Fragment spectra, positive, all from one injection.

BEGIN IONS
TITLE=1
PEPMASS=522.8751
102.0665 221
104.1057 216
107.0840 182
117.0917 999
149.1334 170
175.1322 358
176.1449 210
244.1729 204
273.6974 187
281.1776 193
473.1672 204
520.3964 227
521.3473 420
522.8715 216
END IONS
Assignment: Fragments with one fitting formula: 104.1057 C5H14NO+. Possible markers: 104.1057 (choline). It comes off at 6.8 min.

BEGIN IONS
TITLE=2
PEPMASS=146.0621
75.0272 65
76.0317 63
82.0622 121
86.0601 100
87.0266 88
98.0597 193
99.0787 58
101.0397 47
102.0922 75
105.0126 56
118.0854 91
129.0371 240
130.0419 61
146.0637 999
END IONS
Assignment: Mass differences fit CH3NO to 101.0397. Fragments with one fitting formula: 86.0601 C4H8NO+. It comes off at 0.6 min.

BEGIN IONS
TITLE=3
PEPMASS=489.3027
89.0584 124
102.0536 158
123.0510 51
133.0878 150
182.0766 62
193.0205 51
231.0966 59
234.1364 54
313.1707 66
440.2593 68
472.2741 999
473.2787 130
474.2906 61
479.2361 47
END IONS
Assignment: Mass differences fit NH3 to 472.2741. Fragments with one fitting formula: 102.0536 C4H8NO2+, 89.0584 C4H9O2+. It comes off at 2.7 min.

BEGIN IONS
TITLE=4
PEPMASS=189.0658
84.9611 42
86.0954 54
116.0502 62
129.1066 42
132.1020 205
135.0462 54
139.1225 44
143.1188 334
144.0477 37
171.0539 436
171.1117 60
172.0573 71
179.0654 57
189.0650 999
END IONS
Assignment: C10H9N2O2+; most likely C10H8N2O2 as [M+H]+. No structure assigned. It comes off at 0.9 min.

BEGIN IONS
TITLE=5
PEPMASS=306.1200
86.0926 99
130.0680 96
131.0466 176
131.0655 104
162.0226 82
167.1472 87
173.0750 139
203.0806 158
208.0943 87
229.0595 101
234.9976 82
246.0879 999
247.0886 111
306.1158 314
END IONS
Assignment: No annotation. It comes off at 1.0 min.

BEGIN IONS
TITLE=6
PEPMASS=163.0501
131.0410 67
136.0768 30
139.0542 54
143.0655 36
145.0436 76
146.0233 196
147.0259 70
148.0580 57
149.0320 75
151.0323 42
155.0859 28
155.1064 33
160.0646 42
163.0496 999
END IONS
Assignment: [M+H]+ of C8H6N2O2; a weak lead is Benzoyleneurea, Oc1nc(O)c2ccccc2n1 or something close to it. It comes off at 2.1 min.

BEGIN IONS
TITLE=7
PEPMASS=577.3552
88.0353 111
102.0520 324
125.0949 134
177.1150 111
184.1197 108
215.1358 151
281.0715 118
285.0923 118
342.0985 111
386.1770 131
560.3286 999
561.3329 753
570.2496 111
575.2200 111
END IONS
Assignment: Ion formula probably C24H53N2O13+. Another ion of the same compound would help confirm this. Estimated probability 0.62. It comes off at 2.9 min.
Fragment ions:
  125.0949 C8H13O+
  177.1150 C11H15NO+•
  285.0923 C8H17N2O9+
  560.3286 C24H50NO13+

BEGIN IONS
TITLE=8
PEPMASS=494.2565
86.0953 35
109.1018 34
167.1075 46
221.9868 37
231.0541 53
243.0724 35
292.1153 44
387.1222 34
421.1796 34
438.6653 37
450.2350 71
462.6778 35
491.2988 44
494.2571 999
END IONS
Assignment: Ion formula probably C20H41NNaO11+. Another ion of the same compound would help confirm this. It comes off at 2.7 min.

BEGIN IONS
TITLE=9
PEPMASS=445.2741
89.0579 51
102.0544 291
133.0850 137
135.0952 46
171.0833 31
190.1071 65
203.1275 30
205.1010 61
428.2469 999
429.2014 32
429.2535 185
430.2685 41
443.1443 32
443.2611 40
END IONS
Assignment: Mass differences fit NH3 to 428.2469. Fragments with one fitting formula: 102.0544 C4H8NO2+. It comes off at 2.6 min.

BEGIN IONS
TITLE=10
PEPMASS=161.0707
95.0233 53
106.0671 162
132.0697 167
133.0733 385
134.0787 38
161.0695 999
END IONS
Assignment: The ion is C9H9N2O+. A better scan would help confirm this. It comes off at 2.9 min.

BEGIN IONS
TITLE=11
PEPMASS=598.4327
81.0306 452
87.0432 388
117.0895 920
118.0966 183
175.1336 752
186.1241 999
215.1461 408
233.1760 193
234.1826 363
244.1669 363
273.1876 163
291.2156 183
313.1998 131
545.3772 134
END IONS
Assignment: Fragments with one fitting formula: 118.0966 C4H12N3O+, 87.0432 C4H7O2+. It comes off at 9.2 min.

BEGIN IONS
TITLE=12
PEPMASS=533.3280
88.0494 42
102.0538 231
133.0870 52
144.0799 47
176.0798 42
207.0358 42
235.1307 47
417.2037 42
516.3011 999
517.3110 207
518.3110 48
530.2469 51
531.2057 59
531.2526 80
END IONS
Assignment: Mass differences fit NH3 to 516.3011. Fragments with one fitting formula: 102.0538 C4H8NO2+. It comes off at 2.8 min.

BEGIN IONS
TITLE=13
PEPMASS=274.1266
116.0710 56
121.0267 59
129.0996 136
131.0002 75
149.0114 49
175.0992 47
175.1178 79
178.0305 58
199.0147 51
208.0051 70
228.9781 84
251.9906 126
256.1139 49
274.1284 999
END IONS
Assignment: Fragments with one fitting formula: 116.0710 C5H10NO2+. It comes off at 1.8 min.

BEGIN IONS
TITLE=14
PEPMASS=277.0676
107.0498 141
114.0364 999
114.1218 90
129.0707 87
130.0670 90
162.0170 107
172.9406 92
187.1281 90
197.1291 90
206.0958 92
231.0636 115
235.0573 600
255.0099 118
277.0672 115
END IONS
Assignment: Mass differences fit C2H2O to 235.0573. It comes off at 2.5 min.

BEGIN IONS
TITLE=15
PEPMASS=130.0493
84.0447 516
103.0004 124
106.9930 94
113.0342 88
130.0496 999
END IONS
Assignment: C5H8NO3+; most likely C5H7NO3 as [M+H]+. No structure assigned. Estimated probability 0.87. It comes off at 2.6 min.
Chance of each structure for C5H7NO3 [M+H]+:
  Pyroglutamic acid, O=C1CCC(C(=O)O)N1 (22%)
  other (78%)
Fragment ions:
  84.0447 C4H6NO+
  130.0496 C5H8NO3+ (precursor)

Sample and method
Source: Homo sapiens
Acquired on: maXis
Preparation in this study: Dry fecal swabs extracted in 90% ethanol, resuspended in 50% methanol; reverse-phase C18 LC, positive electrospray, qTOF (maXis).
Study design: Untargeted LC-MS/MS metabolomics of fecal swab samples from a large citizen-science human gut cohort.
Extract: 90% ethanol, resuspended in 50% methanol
Material: feces
Clinical group: unhealthy (not otherwise specified)
Study: AmericanGut3K dataset
Keywords: Fecal
